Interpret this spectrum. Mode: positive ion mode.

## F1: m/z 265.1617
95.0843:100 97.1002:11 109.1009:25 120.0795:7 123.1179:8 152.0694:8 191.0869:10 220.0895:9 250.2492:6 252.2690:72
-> Low-mass fragments fit 123.1179 C9H15+, 97.1002 C7H13+. Formula: undetermined. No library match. It comes off at 9.6 min.

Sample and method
Organism: Photorhabdus or Xenorhabdus
MS platform: impact
Preparation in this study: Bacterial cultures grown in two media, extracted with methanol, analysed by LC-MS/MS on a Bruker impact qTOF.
Extract: methanol
Method: Bruker impact qTOF LC-MS/MS
Material: bacterial culture extract
Title: PhotoXeno Thai screen
Keywords: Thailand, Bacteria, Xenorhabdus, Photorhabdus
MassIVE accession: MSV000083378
